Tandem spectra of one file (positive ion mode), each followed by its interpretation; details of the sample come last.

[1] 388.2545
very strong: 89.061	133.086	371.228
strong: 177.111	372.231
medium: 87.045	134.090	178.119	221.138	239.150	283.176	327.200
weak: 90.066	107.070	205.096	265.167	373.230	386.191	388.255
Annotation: [M+NH4]+ of C16H34O9, probably Octaethylene glycol, OCCOCCOCCOCCOCCOCCOCCOCCO. A better scan would help confirm this. Elutes at 2.4 min.
Ranked candidates for C16H34O9 [M+NH4]+: Octaethylene glycol, OCCOCCOCCOCCOCCOCCOCCOCCO (0.78); not listed (0.22)
Annotated peaks: 87.045 C4H7O2+; 89.061 C4H9O2+ from *CCOCCO; 133.086 C6H13O3+ from *CCOCCOCCO; 239.150 C10H23O6+ from *OCCOCCOCCOCCOCCO; 283.176 C12H27O7+ from *OCCOCCOCCOCCOCCOCCO; 371.228 C16H35O9+; 388.255 precursor

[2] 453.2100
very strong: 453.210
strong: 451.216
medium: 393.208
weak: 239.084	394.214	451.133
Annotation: Composition C18H38KO10+; not identified further. Another ion of the same compound would help confirm this. Elutes at 2.5 min.

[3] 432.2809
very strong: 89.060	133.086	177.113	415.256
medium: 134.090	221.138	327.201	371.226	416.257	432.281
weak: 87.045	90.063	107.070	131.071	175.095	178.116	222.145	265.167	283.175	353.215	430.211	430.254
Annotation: [M+NH4]+ of C18H38O10, probably Nonaethylene glycol, OCCOCCOCCOCCOCCOCCOCCOCCOCCO. Elutes at 2.5 min.
Ranked candidates for C18H38O10 [M+NH4]+: Nonaethylene glycol, OCCOCCOCCOCCOCCOCCOCCOCCOCCO (0.86); not listed (0.14)
Annotated peaks: 89.060 C4H9O2+ from *CCOCCO; 131.071 C6H11O3+; 133.086 C6H13O3+ from *CCOCCOCCO; 177.113 C8H17O4+ from *CCOCCOCCOCCO; 221.138 C10H21O5+ from *CCOCCOCCOCCOCCO; 283.175 C12H27O7+ from *OCCOCCOCCOCCOCCOCCO; 327.201 C14H31O8+ from *OCCOCCOCCOCCOCCOCCOCCO; 415.256 C18H39O10+; 432.281 precursor

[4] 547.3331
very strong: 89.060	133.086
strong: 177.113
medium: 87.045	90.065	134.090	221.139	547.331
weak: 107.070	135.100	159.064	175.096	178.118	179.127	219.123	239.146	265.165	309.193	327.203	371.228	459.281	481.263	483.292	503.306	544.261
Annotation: Tentatively dodecaethylene glycol, OCCOCCOCCOCCOCCOCCOCCOCCOCCOCCOCCOCCO (C24H50O13, [M+H]+). Likely class: Organooxygen compounds. Elutes at 2.5 min.
Ranked candidates for C24H50O13 [M+H]+: dodecaethylene glycol, OCCOCCOCCOCCOCCOCCOCCOCCOCCOCCOCCOCCO (0.69); not listed (0.31)
Annotated peaks: 87.045 C4H7O2+; 89.060 C4H9O2+; 133.086 C6H13O3+; 175.096 C8H15O4+; 177.113 C8H17O4+; 221.139 C10H21O5+; 547.331 precursor

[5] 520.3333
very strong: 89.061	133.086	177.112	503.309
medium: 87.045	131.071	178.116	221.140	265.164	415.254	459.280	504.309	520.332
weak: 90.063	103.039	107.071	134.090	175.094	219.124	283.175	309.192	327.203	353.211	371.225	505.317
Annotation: [M+NH4]+ of C22H46O12, probably undecaethylene glycol, OCCOCCOCCOCCOCCOCCOCCOCCOCCOCCOCCO. Elutes at 2.5 min.
Ranked candidates for C22H46O12 [M+NH4]+: undecaethylene glycol, OCCOCCOCCOCCOCCOCCOCCOCCOCCOCCOCCO (0.85); not listed (0.15)
Annotated peaks: 87.045 C4H7O2+; 89.061 C4H9O2+ from *CCOCCO; 131.071 C6H11O3+; 133.086 C6H13O3+ from *CCOCCOCCO; 177.112 C8H17O4+ from *CCOCCOCCOCCO; 221.140 C10H21O5+ from *CCOCCOCCOCCOCCO; 265.164 C12H25O6+ from *CCOCCOCCOCCOCCOCCO; 415.254 C18H39O10+ from *OCCOCCOCCOCCOCCOCCOCCOCCOCCO; 459.280 C20H43O11+ from *OCCOCCOCCOCCOCCOCCOCCOCCOCCOCCO; 503.309 C22H47O12+; 520.332 precursor

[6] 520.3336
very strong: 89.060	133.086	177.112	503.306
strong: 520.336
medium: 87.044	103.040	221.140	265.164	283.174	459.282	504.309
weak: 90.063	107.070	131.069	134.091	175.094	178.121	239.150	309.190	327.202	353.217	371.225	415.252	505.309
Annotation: [M+NH4]+ of C22H46O12, probably undecaethylene glycol, OCCOCCOCCOCCOCCOCCOCCOCCOCCOCCOCCO. Elutes at 2.6 min.
Ranked candidates for C22H46O12 [M+NH4]+: undecaethylene glycol, OCCOCCOCCOCCOCCOCCOCCOCCOCCOCCOCCO (0.85); not listed (0.15)
Annotated peaks: 87.044 C4H7O2+; 89.060 C4H9O2+ from *CCOCCO; 103.040 C4H7O3+; 107.070 C4H11O3+ from *OCCOCCO; 133.086 C6H13O3+ from *CCOCCOCCO; 177.112 C8H17O4+ from *CCOCCOCCOCCO; 221.140 C10H21O5+ from *CCOCCOCCOCCOCCO; 503.306 C22H47O12+; 520.336 precursor

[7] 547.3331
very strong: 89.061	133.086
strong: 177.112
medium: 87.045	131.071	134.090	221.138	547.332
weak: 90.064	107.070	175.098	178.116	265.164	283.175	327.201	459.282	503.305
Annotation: [M+H]+ of C24H50O13, probably dodecaethylene glycol, OCCOCCOCCOCCOCCOCCOCCOCCOCCOCCOCCOCCO. Elutes at 2.6 min.
Ranked candidates for C24H50O13 [M+H]+: dodecaethylene glycol, OCCOCCOCCOCCOCCOCCOCCOCCOCCOCCOCCOCCO (0.71); not listed (0.29)
Annotated peaks: 87.045 C4H7O2+; 89.061 C4H9O2+ from *CCOCCO; 131.071 C6H11O3+; 133.086 C6H13O3+ from *CCOCCOCCO; 175.098 C8H15O4+; 177.112 C8H17O4+ from *CCOCCOCCOCCO; 221.138 C10H21O5+ from *CCOCCOCCOCCOCCO; 265.164 C12H25O6+ from *CCOCCOCCOCCOCCOCCO; 547.332 precursor

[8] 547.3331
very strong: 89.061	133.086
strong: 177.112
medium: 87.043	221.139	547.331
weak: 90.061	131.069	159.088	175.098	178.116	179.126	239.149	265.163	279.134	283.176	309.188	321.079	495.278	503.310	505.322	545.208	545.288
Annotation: [M+H]+ of C24H50O13, probably dodecaethylene glycol, OCCOCCOCCOCCOCCOCCOCCOCCOCCOCCOCCOCCO. A better scan would help confirm this. Elutes at 2.6 min.
Ranked candidates for C24H50O13 [M+H]+: dodecaethylene glycol, OCCOCCOCCOCCOCCOCCOCCOCCOCCOCCOCCOCCO (0.77); OCCOCCOCCOCCOCCOCCCCOCCOCCOCCOCCOCCOO (0.07); not listed (0.16)
Annotated peaks: 89.061 C4H9O2+ from *CCOCCO; 133.086 C6H13O3+ from *CCOCCOCCO; 177.112 C8H17O4+ from *CCOCCOCCOCCO; 221.139 C10H21O5+ from *CCOCCOCCOCCOCCO; 239.149 C10H23O6+ from *OCCOCCOCCOCCOCCO; 547.331 precursor

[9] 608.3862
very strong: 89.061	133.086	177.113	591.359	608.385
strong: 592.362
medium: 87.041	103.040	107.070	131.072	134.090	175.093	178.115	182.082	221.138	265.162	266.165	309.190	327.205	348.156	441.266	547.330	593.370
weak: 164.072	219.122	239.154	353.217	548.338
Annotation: [M+NH4]+ of C26H54O14, probably HO-PEG13-OH, OCCOCCOCCOCCOCCOCCOCCOCCOCCOCCOCCOCCOCCO. Elutes at 2.6 min.
Ranked candidates for C26H54O14 [M+NH4]+: HO-PEG13-OH, OCCOCCOCCOCCOCCOCCOCCOCCOCCOCCOCCOCCOCCO (0.86); not listed (0.14)
Annotated peaks: 89.061 C4H9O2+ from *CCOCCO; 103.040 C4H7O3+; 107.070 C4H11O3+ from *OCCOCCO; 133.086 C6H13O3+ from *CCOCCOCCO; 164.072 C9H10NO2+; 177.113 C8H17O4+ from *CCOCCOCCOCCO; 221.138 C10H21O5+ from *CCOCCOCCOCCOCCO; 591.359 C26H55O14+; 608.385 precursor

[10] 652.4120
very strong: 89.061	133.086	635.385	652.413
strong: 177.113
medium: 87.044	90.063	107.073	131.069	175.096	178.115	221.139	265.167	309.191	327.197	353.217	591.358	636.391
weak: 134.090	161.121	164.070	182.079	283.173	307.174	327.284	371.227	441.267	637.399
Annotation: [M+NH4]+ of C28H58O15, probably HO-PEG14-OH, OCCOCCOCCOCCOCCOCCOCCOCCOCCOCCOCCOCCOCCOCCO. Elutes at 2.6 min.
Ranked candidates for C28H58O15 [M+NH4]+: HO-PEG14-OH, OCCOCCOCCOCCOCCOCCOCCOCCOCCOCCOCCOCCOCCOCCO (0.84); not listed (0.16)
Annotated peaks: 87.044 C4H7O2+; 89.061 C4H9O2+ from *CCOCCO; 133.086 C6H13O3+ from *CCOCCOCCO; 177.113 C8H17O4+ from *CCOCCOCCOCCO; 221.139 C10H21O5+ from *CCOCCOCCOCCOCCO; 309.191 C14H29O7+ from *CCOCCOCCOCCOCCOCCOCCO; 327.197 C21H27O3+; 353.217 C16H33O8+ from *CCOCCOCCOCCOCCOCCOCCOCCO; 591.358 C26H55O14+ from *OCCOCCOCCOCCOCCOCCOCCOCCOCCOCCOCCOCCOCCO; 635.385 C28H59O15+; 652.413 precursor

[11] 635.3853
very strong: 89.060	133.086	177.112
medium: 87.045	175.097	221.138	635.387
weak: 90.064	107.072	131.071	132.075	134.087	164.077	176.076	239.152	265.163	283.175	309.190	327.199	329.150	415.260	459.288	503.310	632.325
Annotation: [M+H]+ of C28H58O15, probably HO-PEG14-OH, OCCOCCOCCOCCOCCOCCOCCOCCOCCOCCOCCOCCOCCOCCO. Elutes at 2.6 min.
Ranked candidates for C28H58O15 [M+H]+: HO-PEG14-OH, OCCOCCOCCOCCOCCOCCOCCOCCOCCOCCOCCOCCOCCOCCO (0.79); not listed (0.21)
Annotated peaks: 87.045 C4H7O2+; 89.060 C4H9O2+ from *CCOCCO; 131.071 C6H11O3+; 133.086 C6H13O3+ from *CCOCCOCCO; 175.097 C8H15O4+; 177.112 C8H17O4+ from *CCOCCOCCOCCO; 635.387 precursor

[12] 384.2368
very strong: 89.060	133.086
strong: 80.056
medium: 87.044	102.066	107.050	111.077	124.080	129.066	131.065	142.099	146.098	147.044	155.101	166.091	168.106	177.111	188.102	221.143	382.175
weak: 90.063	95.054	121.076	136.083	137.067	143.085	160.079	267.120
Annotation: Fragments with one fitting formula: 133.086 C6H13O3+, 129.066 C5H9N2O2+, 107.050 C7H7O+, 102.066 C3H8N3O+, 89.060 C4H9O2+, 87.044 C4H7O2+. Elutes at 2.7 min.

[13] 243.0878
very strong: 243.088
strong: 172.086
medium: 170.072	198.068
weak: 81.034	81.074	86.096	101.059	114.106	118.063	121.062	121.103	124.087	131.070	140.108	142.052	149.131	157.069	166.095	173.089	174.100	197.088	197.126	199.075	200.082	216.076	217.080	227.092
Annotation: Composition C12H11N4O2+; not identified further. Elutes at 2.7 min.

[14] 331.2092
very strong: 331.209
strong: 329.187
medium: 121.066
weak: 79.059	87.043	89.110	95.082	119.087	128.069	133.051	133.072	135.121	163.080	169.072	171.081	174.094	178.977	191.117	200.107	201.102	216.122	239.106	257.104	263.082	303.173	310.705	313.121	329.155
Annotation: Best ion formula, uncertain: C15H32NaO6+. Another ion of the same compound would help confirm this. Elutes at 2.7 min.

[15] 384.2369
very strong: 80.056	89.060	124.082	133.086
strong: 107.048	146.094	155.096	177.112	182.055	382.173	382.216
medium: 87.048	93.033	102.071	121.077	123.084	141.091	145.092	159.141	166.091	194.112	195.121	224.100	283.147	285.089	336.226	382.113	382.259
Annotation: Fragments with one fitting formula: 141.091 C8H13O2+, 133.086 C6H13O3+, 93.033 C6H5O+, 89.060 C4H9O2+. Elutes at 2.7 min.

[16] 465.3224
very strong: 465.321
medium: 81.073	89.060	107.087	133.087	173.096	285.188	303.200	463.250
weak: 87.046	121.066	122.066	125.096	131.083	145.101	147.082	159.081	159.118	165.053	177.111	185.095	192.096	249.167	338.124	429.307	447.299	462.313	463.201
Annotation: Best ion formula, uncertain: C27H45O6+. A better scan would help confirm this. Elutes at 2.7 min.

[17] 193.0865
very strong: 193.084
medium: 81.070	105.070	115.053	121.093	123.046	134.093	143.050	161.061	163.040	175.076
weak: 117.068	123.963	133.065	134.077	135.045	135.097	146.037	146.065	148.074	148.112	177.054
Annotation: Losses from the precursor: H2O to 175.076, CH4O to 161.061, C2H4O2 to 133.065. Candidate ion formulas, none certain: C11H13O3+, score 0.81. Assuming C11H13O3+: fragments: 175.076 C11H11O2+, 163.040 C9H7O3+, 143.050 C10H7O+, 135.045 C8H7O2+, 133.065 C9H9O+, 105.070 C8H9+, 81.070 C6H9+. Elutes at 2.8 min.

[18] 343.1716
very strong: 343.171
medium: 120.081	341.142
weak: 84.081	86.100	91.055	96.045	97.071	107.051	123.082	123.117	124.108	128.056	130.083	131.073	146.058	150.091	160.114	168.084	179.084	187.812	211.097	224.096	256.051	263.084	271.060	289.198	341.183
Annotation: Fragments with one fitting formula: 123.117 C9H15+, 120.081 C8H10N+, 84.081 C5H10N+. Elutes at 2.8 min.

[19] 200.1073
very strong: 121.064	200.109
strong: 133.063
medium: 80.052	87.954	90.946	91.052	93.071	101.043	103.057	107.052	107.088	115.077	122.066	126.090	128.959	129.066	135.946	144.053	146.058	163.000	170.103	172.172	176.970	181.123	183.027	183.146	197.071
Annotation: Best ion formula, uncertain: C13H14NO+. A better scan would help confirm this. Elutes at 2.8 min.

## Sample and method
Organism: Homo sapiens
Acquired on: maXis
Study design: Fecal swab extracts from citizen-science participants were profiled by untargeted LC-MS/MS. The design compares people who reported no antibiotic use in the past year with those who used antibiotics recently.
Method: RP C18 LC-MS/MS positive, maXis qTOF
Extract: 90% ethanol
Material: feces (swab extract)
Dataset: AMG 500 antibiotics 09222016
Accession: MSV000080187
